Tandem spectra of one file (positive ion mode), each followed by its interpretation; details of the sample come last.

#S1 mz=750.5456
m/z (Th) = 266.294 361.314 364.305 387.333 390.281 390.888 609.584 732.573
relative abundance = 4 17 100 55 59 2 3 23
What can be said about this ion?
Ion formula C43H77NO7P+; adduct and structure open. This scan alone may not settle the call. tR 20.5 min.

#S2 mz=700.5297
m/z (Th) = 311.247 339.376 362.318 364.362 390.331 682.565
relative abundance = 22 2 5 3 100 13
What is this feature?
Probably PE 34:1, C39H76NO8P, as [M+H-H2O]+. tR 20.4 min.

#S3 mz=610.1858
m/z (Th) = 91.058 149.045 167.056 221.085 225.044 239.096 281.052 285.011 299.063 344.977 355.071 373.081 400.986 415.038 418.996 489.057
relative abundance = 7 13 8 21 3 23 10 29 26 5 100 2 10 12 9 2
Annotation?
Reads as siloxane background ion. tR 20.8 min.

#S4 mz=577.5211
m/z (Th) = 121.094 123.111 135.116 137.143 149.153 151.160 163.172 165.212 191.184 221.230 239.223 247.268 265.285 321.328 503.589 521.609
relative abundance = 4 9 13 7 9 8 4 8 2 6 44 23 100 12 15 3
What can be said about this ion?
Best ion formula, uncertain: C37H69O4+. Some main peaks are unassigned, so the spectrum may be mixed. tR 21.0 min.

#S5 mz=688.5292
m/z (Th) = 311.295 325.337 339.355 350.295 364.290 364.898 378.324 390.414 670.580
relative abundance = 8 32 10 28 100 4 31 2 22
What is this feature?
Ion formula C38H75NO7P+; adduct and structure open. Class: Glycerophospholipids. This scan alone may not settle the call. tR 21.1 min.

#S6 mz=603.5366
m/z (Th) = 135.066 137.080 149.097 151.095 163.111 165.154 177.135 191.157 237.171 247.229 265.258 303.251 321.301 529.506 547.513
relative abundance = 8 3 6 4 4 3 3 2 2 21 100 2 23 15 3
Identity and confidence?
Ion formula C39H71O4+; adduct and structure open. This scan alone may not settle the call. Some main peaks are unassigned, so the spectrum may be mixed. tR 21.1 min.

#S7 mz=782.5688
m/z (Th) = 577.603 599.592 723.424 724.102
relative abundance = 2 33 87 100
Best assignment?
Ion formula C42H82NNaO8P+; adduct and structure open. This scan alone may not settle the call. Some main peaks are unassigned, so the spectrum may be mixed. tR 20.5 min.

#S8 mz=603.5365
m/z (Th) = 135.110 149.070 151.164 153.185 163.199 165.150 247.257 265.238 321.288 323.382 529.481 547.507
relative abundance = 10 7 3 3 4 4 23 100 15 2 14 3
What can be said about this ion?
Best ion formula, uncertain: C39H71O4+. This scan alone may not settle the call. Some main peaks are unassigned, so the spectrum may be mixed. tR 21.2 min.

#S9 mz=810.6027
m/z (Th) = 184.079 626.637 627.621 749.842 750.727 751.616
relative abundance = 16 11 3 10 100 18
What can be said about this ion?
Best ion formula, uncertain: C46H85NO8P+. Some main peaks are unassigned, so the spectrum may be mixed. tR 20.9 min.

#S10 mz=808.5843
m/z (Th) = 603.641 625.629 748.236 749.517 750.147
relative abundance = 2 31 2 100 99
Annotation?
Best ion formula, uncertain: C44H84NNaO8P+. Some main peaks are unassigned, so the spectrum may be mixed. tR 20.9 min.

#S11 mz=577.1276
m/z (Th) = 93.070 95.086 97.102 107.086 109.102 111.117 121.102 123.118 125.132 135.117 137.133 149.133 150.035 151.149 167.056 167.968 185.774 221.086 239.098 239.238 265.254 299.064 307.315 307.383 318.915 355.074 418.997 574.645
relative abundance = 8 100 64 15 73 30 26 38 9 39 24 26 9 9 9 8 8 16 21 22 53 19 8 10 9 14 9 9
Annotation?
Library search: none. No confident formula. By mass alone: 109.102 C8H13+, 97.102 C7H13+, 95.086 C7H11+. tR 20.7 min.

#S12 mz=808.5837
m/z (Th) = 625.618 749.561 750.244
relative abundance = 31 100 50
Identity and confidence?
Ion formula C44H84NNaO8P+; adduct and structure open. This scan alone may not settle the call. Some main peaks are unassigned, so the spectrum may be mixed. tR 20.7 min.

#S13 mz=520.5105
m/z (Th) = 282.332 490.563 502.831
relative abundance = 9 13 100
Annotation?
Ion formula C34H66NO2+; adduct and structure open. This scan alone may not settle the call. Some main peaks are unassigned, so the spectrum may be mixed. tR 20.9 min.

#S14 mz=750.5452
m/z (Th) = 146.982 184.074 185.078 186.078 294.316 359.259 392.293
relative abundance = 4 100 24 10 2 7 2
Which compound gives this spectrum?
Best ion formula, uncertain: C43H77NO7P+. Class: Glycerophospholipids. tR 20.9 min.

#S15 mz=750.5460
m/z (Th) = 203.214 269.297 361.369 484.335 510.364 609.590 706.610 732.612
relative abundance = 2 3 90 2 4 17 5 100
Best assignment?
Best ion formula, uncertain: C43H77NO7P+. This scan alone may not settle the call. tR 20.3 min.

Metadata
Organism: Homo sapiens
Instrument: LTQ Orbitrap Velos
Preparation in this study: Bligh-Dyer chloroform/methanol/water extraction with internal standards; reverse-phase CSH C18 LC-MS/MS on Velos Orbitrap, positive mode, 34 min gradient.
This injection: treatment: viral protein orf7a plasmid; material: cells; strain: HEK293T; time: 48 h
Project: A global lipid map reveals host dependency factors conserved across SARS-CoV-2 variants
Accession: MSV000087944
